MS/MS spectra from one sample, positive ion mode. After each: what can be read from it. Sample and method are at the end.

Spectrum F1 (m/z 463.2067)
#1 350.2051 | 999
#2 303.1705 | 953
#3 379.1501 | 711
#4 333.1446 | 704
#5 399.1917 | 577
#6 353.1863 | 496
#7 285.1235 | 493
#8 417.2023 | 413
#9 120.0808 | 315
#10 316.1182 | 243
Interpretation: Ion C23H31N2O8+, likely [M+H]+ of C23H30N2O8; structure open. Retention 3.7 min.
Peak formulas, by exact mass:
  285.1235 C16H17N2O3+ loss of C7H14O5
  303.1705 C17H23N2O3+ loss of C6H8O5
  316.1182 C17H18NO5+ loss of C6H13NO3
  333.1446 C17H21N2O5+ loss of C6H10O3
  353.1863 C21H25N2O3+ loss of C2H6O5
  379.1501 C18H23N2O7+ loss of C5H8O
  399.1917 C22H27N2O5+ loss of CH2O2 + H2O
  417.2023 C22H29N2O6+ loss of CH2O2

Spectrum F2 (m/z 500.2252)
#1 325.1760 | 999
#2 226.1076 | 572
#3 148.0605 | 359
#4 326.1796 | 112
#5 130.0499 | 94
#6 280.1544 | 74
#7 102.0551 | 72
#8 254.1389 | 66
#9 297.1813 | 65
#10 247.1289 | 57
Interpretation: Small ions: 148.0605 C5H10NO4+, 130.0499 C5H8NO3+, 102.0551 C4H8NO2+. Formula: undetermined. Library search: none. Retention 3.8 min.

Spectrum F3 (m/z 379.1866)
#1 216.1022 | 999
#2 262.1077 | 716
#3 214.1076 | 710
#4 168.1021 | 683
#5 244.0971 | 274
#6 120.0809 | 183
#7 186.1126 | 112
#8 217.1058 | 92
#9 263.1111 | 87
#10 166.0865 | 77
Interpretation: Ion C19H27N2O6+, likely [M+H]+ of C19H26N2O6; structure open. Class: Carboxylic acids and derivatives. Retention 3.8 min.
Peak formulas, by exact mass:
  166.0865 C9H12NO2+
  168.1021 C9H14NO2+
  186.1126 C9H16NO3+ loss of C10H11NO3
  214.1076 C10H16NO4+ loss of C9H11NO2
  216.1022 C13H14NO2+ loss of C6H13NO4
  244.0971 C14H14NO3+ loss of C5H13NO3
  262.1077 C14H16NO4+ loss of C5H11NO2

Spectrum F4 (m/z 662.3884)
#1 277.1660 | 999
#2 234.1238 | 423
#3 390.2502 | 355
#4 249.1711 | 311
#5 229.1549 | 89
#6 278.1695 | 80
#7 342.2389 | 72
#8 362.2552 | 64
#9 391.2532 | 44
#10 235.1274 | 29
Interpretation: Ion formula probably C32H52N7O8+. Another ion of the same compound would help confirm this. Retention 3.9 min.
Peak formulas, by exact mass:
  229.1549 C11H21N2O3+
  234.1238 C12H16N3O2+
  249.1711 C13H21N4O+
  277.1660 C14H21N4O2+
  342.2389 C17H32N3O4+

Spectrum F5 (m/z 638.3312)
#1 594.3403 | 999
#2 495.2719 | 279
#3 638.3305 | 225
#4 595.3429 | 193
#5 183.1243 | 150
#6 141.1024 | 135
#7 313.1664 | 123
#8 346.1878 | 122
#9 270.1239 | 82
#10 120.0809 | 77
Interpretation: Ion formula probably C32H44N7O7+. Retention 3.9 min.
Peak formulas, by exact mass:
  141.1024 C7H13N2O+
  183.1243 C8H15N4O+
  270.1239 C15H16N3O2+
  313.1664 C17H21N4O2+
  346.1878 C17H24N5O3+
  495.2719 C26H35N6O4+ loss of C6H9NO3
  594.3403 C31H44N7O5+ loss of CO2
  638.3305 C32H44N7O7+ precursor

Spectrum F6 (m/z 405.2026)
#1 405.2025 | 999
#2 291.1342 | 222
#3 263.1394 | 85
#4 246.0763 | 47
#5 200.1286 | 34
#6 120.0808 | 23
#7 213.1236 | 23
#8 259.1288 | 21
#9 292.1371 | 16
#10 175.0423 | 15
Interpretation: Ion formula probably C21H29N2O6+. Retention 3.9 min.
Peak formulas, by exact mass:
  200.1286 C10H18NO3+
  213.1236 C10H17N2O3+ loss of C11H12O3
  246.0763 C13H12NO4+ loss of C8H17NO2
  259.1288 C11H19N2O5+ loss of C10H10O
  263.1394 C14H19N2O3+ loss of C7H10O3
  291.1342 C15H19N2O4+ loss of C6H10O2
  405.2025 C21H29N2O6+ precursor

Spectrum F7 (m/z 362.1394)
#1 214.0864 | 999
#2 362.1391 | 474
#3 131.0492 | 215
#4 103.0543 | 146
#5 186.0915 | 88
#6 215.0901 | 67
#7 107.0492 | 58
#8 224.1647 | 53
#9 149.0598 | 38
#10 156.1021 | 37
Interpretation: Formula candidates: C22H20NO4+ (79% of fragment height). If C22H20NO4+: assigned ions: 214.0864 C13H12NO2+, 186.0915 C12H12NO+, 131.0492 C9H7O+, 107.0492 C7H7O+, 103.0543 C8H7+. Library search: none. Retention 4.0 min.

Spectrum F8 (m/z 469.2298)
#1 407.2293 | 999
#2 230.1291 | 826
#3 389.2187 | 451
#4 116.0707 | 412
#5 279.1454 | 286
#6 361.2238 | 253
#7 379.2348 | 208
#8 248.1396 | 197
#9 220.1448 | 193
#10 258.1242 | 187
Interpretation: Formula candidates: C21H33N4O8+ (93% of fragment height). If right, neutral C21H32N4O8, [M+H]+. If C21H33N4O8+: fragments: 407.2293 C20H31N4O5+, 379.2348 C19H31N4O4+, 361.2238 C19H29N4O3+, 279.1454 C13H19N4O3+, 258.1242 C14H16N3O2+, 248.1396 C13H18N3O2+, 230.1291 C13H16N3O+, 220.1448 C12H18N3O+, 116.0707 C5H10NO2+. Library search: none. Retention 4.0 min.

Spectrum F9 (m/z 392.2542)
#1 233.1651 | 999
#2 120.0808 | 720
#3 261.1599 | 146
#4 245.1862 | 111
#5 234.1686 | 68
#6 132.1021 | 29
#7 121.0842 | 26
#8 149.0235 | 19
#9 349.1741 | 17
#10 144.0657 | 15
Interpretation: [M+H]+ of C21H33N3O4; a weak lead is Phe-Leu-Leu, CC(C)CC(NC(=O)C(CC(C)C)NC(=O)C(N)Cc1ccccc1)C(=O)O or something close to it. Class: Polypeptides. Retention 4.0 min.
Peak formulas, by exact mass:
  233.1651 C14H21N2O+ loss of C7H13NO3
  245.1862 C12H25N2O3+ loss of C9H9NO
  261.1599 C15H21N2O2+ loss of C6H13NO2
Structure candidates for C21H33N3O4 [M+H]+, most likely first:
  Phe-Leu-Leu, CC(C)CC(NC(=O)C(CC(C)C)NC(=O)C(N)Cc1ccccc1)C(=O)O, p=34%
  Phe-Leu-Ile, CCC(C)C(NC(=O)C(CC(C)C)NC(=O)C(N)Cc1ccccc1)C(=O)O, p=14%
  Phe-Ile-Leu, CCC(C)C(NC(=O)C(N)Cc1ccccc1)C(=O)NC(CC(C)C)C(=O)O, p=8%
  Phe-Ile-Ile, CCC(C)C(NC(=O)C(NC(=O)C(N)Cc1ccccc1)C(C)CC)C(=O)O, p=5%
  something else, p=39%

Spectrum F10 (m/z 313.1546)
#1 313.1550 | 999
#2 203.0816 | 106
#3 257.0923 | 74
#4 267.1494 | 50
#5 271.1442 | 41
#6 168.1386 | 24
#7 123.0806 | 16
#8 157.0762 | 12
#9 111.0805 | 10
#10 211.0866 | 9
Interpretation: Ion C18H21N2O3+, likely [M+H]+ of C18H20N2O3; structure open. Retention 4.5 min.
Peak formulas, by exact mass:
  111.0805 C7H11O+
  123.0806 C8H11O+ loss of C10H10N2O2
  157.0762 C10H9N2+ loss of C8H12O3
  203.0816 C11H11N2O2+ loss of C7H10O
  211.0866 C13H11N2O+ loss of C5H10O2
  257.0923 C14H13N2O3+ loss of C4H8
  267.1494 C17H19N2O+ loss of CH2O2
  271.1442 C16H19N2O2+ loss of C2H2O
  313.1550 C18H21N2O3+ precursor

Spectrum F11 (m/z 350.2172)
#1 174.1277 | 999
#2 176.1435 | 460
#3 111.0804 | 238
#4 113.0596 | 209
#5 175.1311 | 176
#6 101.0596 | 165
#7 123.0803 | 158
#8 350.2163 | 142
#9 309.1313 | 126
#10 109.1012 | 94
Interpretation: Formula candidates: C16H32NO7+ (76% of fragment height). If right, neutral C16H28O7, [M+NH4]+. If C16H32NO7+: fragments: 176.1435 C12H18N+, 174.1277 C12H16N+, 123.0803 C8H11O+, 113.0596 C6H9O2+, 111.0804 C7H11O+, 109.1012 C8H13+, 101.0596 C5H9O2+. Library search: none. Retention 4.7 min.

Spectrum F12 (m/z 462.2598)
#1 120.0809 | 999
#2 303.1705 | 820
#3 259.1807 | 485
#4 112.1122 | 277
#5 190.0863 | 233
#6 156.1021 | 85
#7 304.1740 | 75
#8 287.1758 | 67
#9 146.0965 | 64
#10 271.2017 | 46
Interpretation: Ion C24H36N3O6+, likely [M+H]+ of C24H35N3O6; structure open. Class: Carboxylic acids and derivatives. Retention 5.0 min.
Peak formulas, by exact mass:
  112.1122 C7H14N+
  146.0965 C10H12N+
  156.1021 C8H14NO2+
  190.0863 C11H12NO2+
  259.1807 C16H23N2O+
  271.2017 C14H27N2O3+ loss of C10H9NO3
  287.1758 C17H23N2O2+ loss of C7H13NO4
  303.1705 C17H23N2O3+ loss of C7H13NO3

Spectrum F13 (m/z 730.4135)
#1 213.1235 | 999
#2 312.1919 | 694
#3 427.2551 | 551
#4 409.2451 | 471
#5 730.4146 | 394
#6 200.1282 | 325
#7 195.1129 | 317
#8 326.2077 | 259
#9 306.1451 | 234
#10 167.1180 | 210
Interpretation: Ion C36H56N7O9+, likely [M+H]+ of C36H55N7O9; structure open. Retention 5.0 min.
Peak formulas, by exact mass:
  167.1180 C9H15N2O+
  195.1129 C10H15N2O2+
  200.1282 C10H18NO3+
  213.1235 C10H17N2O3+
  312.1919 C15H26N3O4+
  409.2451 C20H33N4O5+
  427.2551 C20H35N4O6+
  730.4146 C36H56N7O9+ precursor

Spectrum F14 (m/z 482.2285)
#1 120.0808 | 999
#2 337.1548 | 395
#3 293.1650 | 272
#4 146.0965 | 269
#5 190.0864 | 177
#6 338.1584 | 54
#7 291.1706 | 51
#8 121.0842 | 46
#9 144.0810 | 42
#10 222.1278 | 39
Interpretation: Ion C26H32N3O6+, likely [M+H]+ of C26H31N3O6; structure open. Retention 5.0 min.
Peak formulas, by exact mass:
  144.0810 C10H10N+
  146.0965 C10H12N+
  190.0864 C11H12NO2+
  291.1706 C16H23N2O3+ loss of C10H9NO3
  293.1650 C19H21N2O+ loss of C7H11NO5
  337.1548 C20H21N2O3+ loss of C6H11NO3

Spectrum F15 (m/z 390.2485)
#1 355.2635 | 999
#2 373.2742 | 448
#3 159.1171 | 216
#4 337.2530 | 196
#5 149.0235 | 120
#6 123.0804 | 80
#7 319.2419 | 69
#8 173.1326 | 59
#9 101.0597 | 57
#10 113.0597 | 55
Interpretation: Ion formula probably C19H36NO7+. A better scan would help confirm this. Much of the strong signal is not assigned to this ion. Retention 6.1 min.

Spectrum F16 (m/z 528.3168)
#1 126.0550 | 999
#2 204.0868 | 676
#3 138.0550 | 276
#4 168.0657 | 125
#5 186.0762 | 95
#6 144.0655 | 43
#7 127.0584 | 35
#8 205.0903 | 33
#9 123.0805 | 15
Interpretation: Formula candidates: C27H46NO9+ (90% of fragment height). If C27H46NO9+: fragments: 204.0868 C8H14NO5+, 186.0762 C8H12NO4+, 168.0657 C8H10NO3+, 144.0655 C6H10NO3+, 138.0550 C7H8NO2+, 126.0550 C6H8NO2+. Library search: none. Retention 6.2 min.

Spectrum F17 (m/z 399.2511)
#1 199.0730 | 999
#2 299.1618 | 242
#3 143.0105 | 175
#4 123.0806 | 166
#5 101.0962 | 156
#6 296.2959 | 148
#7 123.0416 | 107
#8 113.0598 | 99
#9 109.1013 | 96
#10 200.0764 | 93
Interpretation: [M+H]+ of C18H39O7P, probably Tri(butoxyethyl)phosphate, CCCCOCCOP(=O)(OCCOCCCC)OCCOCCCC. Class: Organic phosphoric acids and derivatives. Retention 7.5 min.
Peak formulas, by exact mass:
  101.0962 C6H13O+ from *CCOCCCC
  109.1013 C8H13+
  113.0598 C6H9O2+
  123.0806 C8H11O+
  143.0105 C2H8O5P+
  199.0730 C6H16O5P+
  299.1618 C12H28O6P+ from *OP(=O)(OCCOCCCC)OCCOCCCC
Structure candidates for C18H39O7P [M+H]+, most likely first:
  Tri(butoxyethyl)phosphate, CCCCOCCOP(=O)(OCCOCCCC)OCCOCCCC, p=89%
  something else, p=11%

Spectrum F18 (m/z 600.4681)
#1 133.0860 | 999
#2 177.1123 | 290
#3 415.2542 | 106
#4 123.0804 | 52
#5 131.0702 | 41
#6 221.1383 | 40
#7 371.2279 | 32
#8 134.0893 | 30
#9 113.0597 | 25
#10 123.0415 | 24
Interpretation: Likely Polidocanol, CCCCCCCCCCCCOCCOCCOCCOCCOCCOCCOCCOCCOCCO or a close isomer (C30H62O10, [M+NH4]+). Class: Organooxygen compounds. Retention 7.8 min.
Peak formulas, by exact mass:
  123.0804 C8H11O+
  131.0702 C6H11O3+
  133.0860 C6H13O3+
  177.1123 C8H17O4+
  415.2542 C18H39O10+ loss of C12H27N
Structure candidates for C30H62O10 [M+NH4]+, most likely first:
  Polidocanol, CCCCCCCCCCCCOCCOCCOCCOCCOCCOCCOCCOCCOCCO, p=76%
  something else, p=24%

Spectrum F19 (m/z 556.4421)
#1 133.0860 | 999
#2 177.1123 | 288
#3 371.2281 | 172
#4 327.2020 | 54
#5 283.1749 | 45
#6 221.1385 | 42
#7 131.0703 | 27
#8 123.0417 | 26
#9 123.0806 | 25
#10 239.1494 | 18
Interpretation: [M+NH4]+ of C28H58O9; a weak lead is Octaethylene glycol monododecyl ether, CCCCCCCCCCCCOCCOCCOCCOCCOCCOCCOCCOCCO or something close to it. Class: Organooxygen compounds. Retention 7.8 min.
Peak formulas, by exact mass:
  133.0860 C6H13O3+
  177.1123 C8H17O4+
  221.1385 C10H21O5+
  283.1749 C12H27O7+
  327.2020 C14H31O8+
  371.2281 C16H35O9+ loss of C12H27N
Structure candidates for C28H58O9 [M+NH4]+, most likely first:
  Octaethylene glycol monododecyl ether, CCCCCCCCCCCCOCCOCCOCCOCCOCCOCCOCCOCCO, p=68%
  something else, p=32%

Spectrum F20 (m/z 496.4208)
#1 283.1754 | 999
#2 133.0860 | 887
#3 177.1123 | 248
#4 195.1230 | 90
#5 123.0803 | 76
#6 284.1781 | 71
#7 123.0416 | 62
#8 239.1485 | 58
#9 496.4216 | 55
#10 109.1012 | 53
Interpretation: [M+NH4]+ of C26H54O7; a weak lead is 3,6,9,12,15,18-Hexaoxadotriacontan-1-ol, CCCCCCCCCCCCCCOCCOCCOCCOCCOCCOCCO or something close to it. Class: Organooxygen compounds. Retention 7.8 min.
Peak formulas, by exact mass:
  109.1012 C8H13+
  123.0803 C8H11O+
  195.1230 C8H19O5+
  239.1485 C10H23O6+
  283.1754 C12H27O7+
  496.4216 C26H58NO7+ precursor
Structure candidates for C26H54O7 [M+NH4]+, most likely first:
  3,6,9,12,15,18-Hexaoxadotriacontan-1-ol, CCCCCCCCCCCCCCOCCOCCOCCOCCOCCOCCO, p=43%
  CCCCCCCCCCCCC(C)OCCOCCOCCOCCOCCOCCO (in silico), p=7%
  something else, p=50%

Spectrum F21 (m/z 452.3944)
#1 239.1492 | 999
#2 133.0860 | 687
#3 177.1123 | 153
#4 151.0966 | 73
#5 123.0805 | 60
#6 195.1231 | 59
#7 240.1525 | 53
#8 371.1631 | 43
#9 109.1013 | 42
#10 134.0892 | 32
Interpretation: Ion C24H54NO6+, likely [M+NH4]+ of C24H50O6; structure open. Class: Organooxygen compounds. Retention 7.8 min.
Peak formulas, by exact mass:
  109.1013 C8H13+
  123.0805 C8H11O+
  151.0966 C6H15O4+
  195.1231 C8H19O5+
  239.1492 C10H23O6+
Structure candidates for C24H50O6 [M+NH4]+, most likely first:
  CCCCCCCCCCCCCCOCCOCCOCCOCCOCCO, p=30%
  CCCCCCCCCCCCC(C)OCCOCCOCCOCCOCCO (in silico), p=5%
  something else, p=65%

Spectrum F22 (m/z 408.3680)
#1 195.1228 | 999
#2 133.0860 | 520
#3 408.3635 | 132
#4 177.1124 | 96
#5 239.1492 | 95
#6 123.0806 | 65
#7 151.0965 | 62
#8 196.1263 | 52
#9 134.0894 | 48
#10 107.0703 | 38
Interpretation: [M+NH4]+ of C22H46O5; a weak lead is 2-[2-[2-(2-tetradecoxyethoxy)ethoxy]ethoxy]ethanol, CCCCCCCCCCCCCCOCCOCCOCCOCCO or something close to it. Class: Organooxygen compounds. Retention 7.8 min.
Peak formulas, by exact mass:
  123.0806 C8H11O+
  151.0965 C6H15O4+
  195.1228 C8H19O5+
Structure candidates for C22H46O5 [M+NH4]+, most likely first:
  2-[2-[2-(2-tetradecoxyethoxy)ethoxy]ethoxy]ethanol, CCCCCCCCCCCCCCOCCOCCOCCOCCO, p=69%
  something else, p=31%

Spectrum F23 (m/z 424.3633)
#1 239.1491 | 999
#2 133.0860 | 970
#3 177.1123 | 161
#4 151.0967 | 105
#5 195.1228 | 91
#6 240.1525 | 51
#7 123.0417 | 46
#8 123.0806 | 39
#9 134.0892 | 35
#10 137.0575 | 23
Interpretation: Likely Laureth-5, CCCCCCCCCCCCOCCOCCOCCOCCOCCO or a close isomer (C22H46O6, [M+NH4]+). Class: Organooxygen compounds. Retention 7.8 min.
Peak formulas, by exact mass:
  151.0967 C6H15O4+
  195.1228 C8H19O5+
  239.1491 C10H23O6+ loss of C12H27N
Structure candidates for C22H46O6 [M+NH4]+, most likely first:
  Laureth-5, CCCCCCCCCCCCOCCOCCOCCOCCOCCO, p=44%
  CCCCCCCCCCC(C)OCCOCCOCCOCCOCCO, p=17%
  CCCCCCCCCC(CC)OCCOCCOCCOCCOCCO, p=4%
  CCCCCCCC(CCCC)OCCOCCOCCOCCOCCO, p=3%
  something else, p=32%

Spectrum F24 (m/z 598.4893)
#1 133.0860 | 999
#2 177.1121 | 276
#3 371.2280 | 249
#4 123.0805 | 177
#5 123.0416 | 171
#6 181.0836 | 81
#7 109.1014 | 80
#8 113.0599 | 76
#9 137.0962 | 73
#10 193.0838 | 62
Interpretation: Ion formula probably C31H68NO9+. Retention 8.0 min.
Peak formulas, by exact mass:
  109.1014 C8H13+
  113.0599 C6H9O2+
  123.0805 C8H11O+
  137.0962 C9H13O+
  371.2280 C16H35O9+
Structure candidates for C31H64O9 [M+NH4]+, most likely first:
  CCCCCCCCCCCCCCCOCCOCCOCCOCCOCCOCCOCCOCCO, p=35%
  something else, p=65%

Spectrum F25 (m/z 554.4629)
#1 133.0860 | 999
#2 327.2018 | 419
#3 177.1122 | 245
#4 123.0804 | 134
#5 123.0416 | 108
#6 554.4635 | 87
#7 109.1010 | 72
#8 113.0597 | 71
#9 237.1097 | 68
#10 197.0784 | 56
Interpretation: Small ions: 133.0860 C6H13O3+, 123.0804 C8H11O+, 113.0597 C6H9O2+, 109.1010 C8H13+. Formula: undetermined. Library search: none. Retention 8.0 min.

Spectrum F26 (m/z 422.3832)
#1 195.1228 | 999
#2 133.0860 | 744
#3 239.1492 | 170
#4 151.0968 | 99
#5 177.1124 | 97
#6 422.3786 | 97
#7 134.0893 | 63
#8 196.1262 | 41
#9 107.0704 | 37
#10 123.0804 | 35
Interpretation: Ion C23H52NO5+, likely [M+NH4]+ of C23H48O5; structure open. Class: Organooxygen compounds. Retention 8.1 min.
Peak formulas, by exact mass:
  151.0968 C6H15O4+
  195.1228 C8H19O5+
Structure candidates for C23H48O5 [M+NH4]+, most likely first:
  2-[2-[2-(2-pentadecoxyethoxy)ethoxy]ethoxy]ethanol, CCCCCCCCCCCCCCCOCCOCCOCCOCCO, p=48%
  something else, p=52%

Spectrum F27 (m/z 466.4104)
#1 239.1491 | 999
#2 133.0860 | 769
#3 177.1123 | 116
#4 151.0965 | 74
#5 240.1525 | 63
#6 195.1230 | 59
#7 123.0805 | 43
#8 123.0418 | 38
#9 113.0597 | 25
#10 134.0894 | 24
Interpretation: Ion formula probably C25H56NO6+. Retention 8.1 min.
Peak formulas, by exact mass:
  123.0805 C8H11O+
  151.0965 C6H15O4+
  195.1230 C8H19O5+
  239.1491 C10H23O6+
Structure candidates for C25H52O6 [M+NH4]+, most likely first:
  CCCCCCCCCCCCCCCOCCOCCOCCOCCOCCO, p=22%
  CCCCCCCCCCCCCC(C)OCCOCCOCCOCCOCCO (in silico), p=3%
  something else, p=75%

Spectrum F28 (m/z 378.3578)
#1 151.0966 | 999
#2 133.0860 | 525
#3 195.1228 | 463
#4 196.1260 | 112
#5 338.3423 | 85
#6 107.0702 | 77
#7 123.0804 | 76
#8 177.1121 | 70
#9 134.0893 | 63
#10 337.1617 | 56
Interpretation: [M+NH4]+ of C21H44O4; a weak lead is 2-[2-(2-pentadecoxyethoxy)ethoxy]ethanol, CCCCCCCCCCCCCCCOCCOCCOCCO or something close to it. Retention 8.1 min.
Peak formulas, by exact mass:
  107.0702 C4H11O3+
  123.0804 C8H11O+
  151.0966 C6H15O4+
Structure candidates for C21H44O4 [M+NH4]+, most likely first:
  2-[2-(2-pentadecoxyethoxy)ethoxy]ethanol, CCCCCCCCCCCCCCCOCCOCCOCCO, p=55%
  something else, p=45%

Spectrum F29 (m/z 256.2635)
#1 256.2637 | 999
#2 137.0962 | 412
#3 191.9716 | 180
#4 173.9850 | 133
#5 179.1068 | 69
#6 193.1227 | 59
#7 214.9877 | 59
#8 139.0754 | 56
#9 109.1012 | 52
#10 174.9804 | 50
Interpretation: Ion formula probably C16H34NO+. Possibly formed in the source. Retention 8.2 min.

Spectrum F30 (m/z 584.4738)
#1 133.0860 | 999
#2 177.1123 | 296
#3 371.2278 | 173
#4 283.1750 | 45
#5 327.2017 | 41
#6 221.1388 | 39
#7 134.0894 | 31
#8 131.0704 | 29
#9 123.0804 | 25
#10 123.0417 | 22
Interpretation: Ion formula probably C30H66NO9+. Class: Organooxygen compounds. Retention 8.2 min.
Peak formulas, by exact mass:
  133.0860 C6H13O3+
  177.1123 C8H17O4+
  283.1750 C12H27O7+
  327.2017 C14H31O8+
  371.2278 C16H35O9+
Structure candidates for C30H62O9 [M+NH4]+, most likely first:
  CCCCCCCCCCCCCCOCCOCCOCCOCCOCCOCCOCCOCCO, p=47%
  something else, p=53%

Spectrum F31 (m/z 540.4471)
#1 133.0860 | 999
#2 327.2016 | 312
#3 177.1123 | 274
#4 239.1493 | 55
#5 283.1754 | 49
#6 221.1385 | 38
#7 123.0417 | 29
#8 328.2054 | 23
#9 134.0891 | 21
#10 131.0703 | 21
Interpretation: [M+NH4]+ of C28H58O8; a weak lead is CCCCCCCCCCCCCCOCCOCCOCCOCCOCCOCCOCCO or something close to it. Class: Organooxygen compounds. Retention 8.2 min.
Peak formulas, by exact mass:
  239.1493 C10H23O6+
  283.1754 C12H27O7+
  327.2016 C14H31O8+
Structure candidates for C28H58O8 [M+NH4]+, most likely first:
  CCCCCCCCCCCCCCOCCOCCOCCOCCOCCOCCOCCO, p=51%
  CCCCCCCCCCCCC(C)OCCOCCOCCOCCOCCOCCOCCO (in silico), p=3%
  something else, p=46%

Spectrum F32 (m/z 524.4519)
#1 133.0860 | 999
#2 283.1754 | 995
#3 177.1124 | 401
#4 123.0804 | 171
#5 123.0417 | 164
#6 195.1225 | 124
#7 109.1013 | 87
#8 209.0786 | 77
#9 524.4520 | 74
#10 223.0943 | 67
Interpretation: Ion formula probably C28H62NO7+. Retention 8.3 min.
Peak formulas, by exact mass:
  109.1013 C8H13+
  123.0804 C8H11O+
  195.1225 C8H19O5+
  283.1754 C12H27O7+
  524.4520 C28H62NO7+ precursor
Structure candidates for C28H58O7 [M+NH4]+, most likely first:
  CCCCCCCCCCCCCCCCOCCOCCOCCOCCOCCOCCO, p=37%
  CCCCCCCCCCCCCCC(C)OCCOCCOCCOCCOCCOCCO (in silico), p=3%
  something else, p=60%

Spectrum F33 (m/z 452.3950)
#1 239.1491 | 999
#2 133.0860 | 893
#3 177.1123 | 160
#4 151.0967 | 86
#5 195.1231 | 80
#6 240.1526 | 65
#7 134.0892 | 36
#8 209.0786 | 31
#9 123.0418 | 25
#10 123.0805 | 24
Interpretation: Ion C24H54NO6+, likely [M+NH4]+ of C24H50O6; structure open. Class: Organooxygen compounds. Retention 8.3 min.
Peak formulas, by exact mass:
  151.0967 C6H15O4+
  195.1231 C8H19O5+
  239.1491 C10H23O6+
Structure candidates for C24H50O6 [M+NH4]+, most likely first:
  CCCCCCCCCCCCCCOCCOCCOCCOCCOCCO, p=30%
  CCCCCCCCCCCCC(C)OCCOCCOCCOCCOCCO (in silico), p=5%
  something else, p=65%

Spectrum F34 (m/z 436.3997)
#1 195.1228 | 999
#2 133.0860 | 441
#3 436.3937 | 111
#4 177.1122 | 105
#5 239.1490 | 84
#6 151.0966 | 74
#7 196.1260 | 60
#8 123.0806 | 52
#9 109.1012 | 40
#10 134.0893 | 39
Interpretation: [M+NH4]+ of C24H50O5; a weak lead is 2-[2-[2-(2-hexadecoxyethoxy)ethoxy]ethoxy]ethanol, CCCCCCCCCCCCCCCCOCCOCCOCCOCCO or something close to it. Class: Organooxygen compounds. Retention 8.3 min.
Peak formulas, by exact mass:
  109.1012 C8H13+
  123.0806 C8H11O+
  151.0966 C6H15O4+
  195.1228 C8H19O5+
Structure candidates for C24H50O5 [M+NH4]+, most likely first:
  2-[2-[2-(2-hexadecoxyethoxy)ethoxy]ethoxy]ethanol, CCCCCCCCCCCCCCCCOCCOCCOCCOCCO, p=69%
  something else, p=31%

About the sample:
Organism: Streptomyces sp. YR375
Mass spectrometer: Q Exactive
Preparation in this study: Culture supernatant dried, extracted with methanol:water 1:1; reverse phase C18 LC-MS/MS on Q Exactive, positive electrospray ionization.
Material: culture supernatant
Extract: methanol-water (1:1)
Medium: R2A
Strain: Streptomyces sp. YR375
Method: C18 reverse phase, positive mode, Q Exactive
Title: Populus trees 153 microbial isolates
